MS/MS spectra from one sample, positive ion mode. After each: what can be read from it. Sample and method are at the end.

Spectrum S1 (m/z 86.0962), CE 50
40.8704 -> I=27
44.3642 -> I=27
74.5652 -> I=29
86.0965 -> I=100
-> The ion is C5H12N+. A better scan would help confirm this. Retention 912 s.

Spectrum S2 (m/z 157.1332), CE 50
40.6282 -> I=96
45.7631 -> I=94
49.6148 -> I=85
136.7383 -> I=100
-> The ion is C8H17N2O+. A better scan would help confirm this. Much of the strong signal is not assigned to this ion. Retention 912 s.

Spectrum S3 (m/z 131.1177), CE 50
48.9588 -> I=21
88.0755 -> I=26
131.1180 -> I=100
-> Ion C6H15N2O+, likely [M+H]+ of C6H14N2O; structure open. Estimated probability 0.79. The spectrum may be mixed. Retention 912 s.
Annotated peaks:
88.0755 = C4H10NO+ (loss of C2H5N)
131.1180 = precursor

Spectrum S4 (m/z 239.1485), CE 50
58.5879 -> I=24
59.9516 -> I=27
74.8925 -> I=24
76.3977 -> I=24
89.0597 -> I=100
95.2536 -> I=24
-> The ion is C10H23O6+. Much of the strong signal is not assigned to this ion. Retention 913 s.

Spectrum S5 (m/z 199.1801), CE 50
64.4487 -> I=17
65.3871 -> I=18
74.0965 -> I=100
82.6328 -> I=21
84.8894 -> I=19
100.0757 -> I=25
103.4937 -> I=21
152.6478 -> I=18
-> Ion C11H23N2O+, likely [M+H]+ of C11H22N2O; structure open. Estimated probability 0.82. Retention 913 s.
Annotated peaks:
74.0965 = C4H12N+
100.0757 = C5H10NO+ (loss of C6H13N)
Structure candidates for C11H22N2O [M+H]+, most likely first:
3-cyclohexyl-1,1-diethylurea, CCN(CC)C(=O)NC1CCCCC1 0.29
something else 0.71

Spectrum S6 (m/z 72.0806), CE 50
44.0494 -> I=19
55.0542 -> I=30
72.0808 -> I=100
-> Ion C4H10N+, likely [M+H]+ of C4H9N; structure open. Estimated probability 0.88. Retention 913 s.
Annotated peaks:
44.0494 = C2H6N+ (loss of C2H4)
55.0542 = C4H7+ (loss of NH3)
72.0808 = precursor
Structure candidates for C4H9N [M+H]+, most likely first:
Pyrrolidine, C1CCNC1 0.18
butan-1-imine, CCCC=N 0.03
something else 0.79

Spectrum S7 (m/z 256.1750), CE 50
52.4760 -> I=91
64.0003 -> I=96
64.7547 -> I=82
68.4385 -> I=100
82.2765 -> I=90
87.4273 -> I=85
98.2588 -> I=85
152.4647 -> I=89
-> The ion is C10H26NO6+. This ion alone may not settle the call. Much of the strong signal is not assigned to this ion. Retention 913 s.

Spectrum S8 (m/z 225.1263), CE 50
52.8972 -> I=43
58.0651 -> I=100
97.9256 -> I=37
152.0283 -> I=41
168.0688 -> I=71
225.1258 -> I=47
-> The ion is C8H21N2O3S+. A better scan would help confirm this. Estimated probability 0.97. Retention 913 s.
Annotated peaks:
58.0651 = C3H8N+
168.0688 = C5H14NO3S+ (loss of C3H7N)
225.1258 = precursor
Structure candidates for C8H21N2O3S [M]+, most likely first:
3-aminopropyl-dimethyl-(3-sulfopropyl)azanium, C[N+](C)(CCCN)CCCS(=O)(=O)O 0.30
something else 0.70

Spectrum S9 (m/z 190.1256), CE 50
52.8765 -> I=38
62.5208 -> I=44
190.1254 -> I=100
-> The ion is C9H20NOS+. A better scan would help confirm this. Retention 913 s.

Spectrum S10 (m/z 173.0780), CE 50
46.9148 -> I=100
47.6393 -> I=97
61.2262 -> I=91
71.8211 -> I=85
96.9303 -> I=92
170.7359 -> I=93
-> The ion is C6H14NaO4+. This ion alone may not settle the call. Much of the strong signal is not assigned to this ion. Retention 913 s.

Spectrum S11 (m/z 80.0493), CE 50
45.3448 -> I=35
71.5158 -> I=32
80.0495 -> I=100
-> The ion is C5H6N+. May be an in-source fragment. Retention 913 s.

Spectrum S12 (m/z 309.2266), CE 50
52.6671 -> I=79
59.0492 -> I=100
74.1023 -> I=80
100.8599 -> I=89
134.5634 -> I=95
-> Tentative composition C15H33O6+. Much of the strong signal is not assigned to this ion. Retention 914 s.

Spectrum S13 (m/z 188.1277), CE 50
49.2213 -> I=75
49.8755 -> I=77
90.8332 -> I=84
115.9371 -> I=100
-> Tentative composition C9H18NO3+. This ion alone may not settle the call. Much of the strong signal is not assigned to this ion. Retention 914 s.

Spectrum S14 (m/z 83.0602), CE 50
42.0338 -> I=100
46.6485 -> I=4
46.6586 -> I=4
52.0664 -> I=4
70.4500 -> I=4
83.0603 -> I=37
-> The ion is C4H7N2+. A better scan would help confirm this. Estimated probability 0.98. Retention 915 s.
Annotated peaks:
42.0338 = C2H4N+ (loss of C2H3N)
83.0603 = precursor

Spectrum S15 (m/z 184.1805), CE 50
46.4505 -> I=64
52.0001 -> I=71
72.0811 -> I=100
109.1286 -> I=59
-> The ion is C10H22N3+. A better scan would help confirm this. Much of the strong signal is not assigned to this ion. Retention 915 s.

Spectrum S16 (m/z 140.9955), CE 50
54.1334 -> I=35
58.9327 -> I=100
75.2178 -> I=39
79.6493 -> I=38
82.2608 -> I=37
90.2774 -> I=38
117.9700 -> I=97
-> Likely inorganic or metal-containing ion. A better scan would help confirm this. Estimated probability 0.78. Retention 915 s.

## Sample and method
Acquired on: Thermo Orbitrap Exploris 240
This injection: run type: blank
Dataset: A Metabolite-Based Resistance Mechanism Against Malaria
